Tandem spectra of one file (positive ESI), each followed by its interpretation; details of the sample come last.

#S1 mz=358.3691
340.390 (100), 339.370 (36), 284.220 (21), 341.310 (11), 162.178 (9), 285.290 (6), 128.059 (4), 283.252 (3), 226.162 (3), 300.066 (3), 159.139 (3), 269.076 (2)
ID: Composition C22H48NO2+; not identified further. A better scan would help confirm this. Much of the strong signal is not assigned to this ion. Elutes at 24.7 min.

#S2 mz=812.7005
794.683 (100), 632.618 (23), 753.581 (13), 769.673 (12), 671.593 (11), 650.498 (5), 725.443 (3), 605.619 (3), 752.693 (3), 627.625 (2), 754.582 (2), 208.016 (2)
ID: Best ion formula, uncertain: C48H94NO8+. A better scan would help confirm this. Elutes at 24.7 min.

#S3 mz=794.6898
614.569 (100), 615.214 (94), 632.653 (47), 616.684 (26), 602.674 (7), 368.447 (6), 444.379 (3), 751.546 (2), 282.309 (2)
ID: Composition C48H92NO7+; not identified further. A better scan would help confirm this. Elutes at 24.6 min.

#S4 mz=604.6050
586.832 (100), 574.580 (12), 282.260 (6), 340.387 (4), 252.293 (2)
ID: Composition C40H78NO2+; not identified further. A better scan would help confirm this. Much of the strong signal is not assigned to this ion. Elutes at 24.6 min.

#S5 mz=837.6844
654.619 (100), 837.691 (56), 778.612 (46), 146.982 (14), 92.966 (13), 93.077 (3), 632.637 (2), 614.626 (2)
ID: Losses from the precursor: C3H9N to 778.612. Assigned ions: 778.612 C44H86NNaO6P+, 146.982 C2H5NaO4P+. Probably SM 42:1;O2, C47H95N2O6P, as [M+Na]+. Elutes at 24.6 min.

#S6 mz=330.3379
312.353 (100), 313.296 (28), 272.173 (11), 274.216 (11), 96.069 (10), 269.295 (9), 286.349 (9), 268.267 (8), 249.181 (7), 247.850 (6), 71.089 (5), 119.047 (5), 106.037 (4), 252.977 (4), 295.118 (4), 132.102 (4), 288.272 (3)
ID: Best ion formula, uncertain: C20H44NO2+. Much of the strong signal is not assigned to this ion. Elutes at 24.7 min.

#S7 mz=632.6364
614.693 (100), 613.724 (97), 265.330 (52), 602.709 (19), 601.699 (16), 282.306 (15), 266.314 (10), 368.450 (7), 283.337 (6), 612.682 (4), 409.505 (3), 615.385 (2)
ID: Composition C42H82NO2+; not identified further. A better scan would help confirm this. Much of the strong signal is not assigned to this ion. Elutes at 24.6 min.

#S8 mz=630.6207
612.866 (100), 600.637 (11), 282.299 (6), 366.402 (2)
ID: Likely inorganic or metal-containing ion. Elutes at 24.6 min.

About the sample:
Sample origin: Homo sapiens
MS platform: LTQ Orbitrap Velos
Material: cells
Strain: HEK293T
Time: 48 h
Treatment: viral protein NSP11 plasmid
Dataset: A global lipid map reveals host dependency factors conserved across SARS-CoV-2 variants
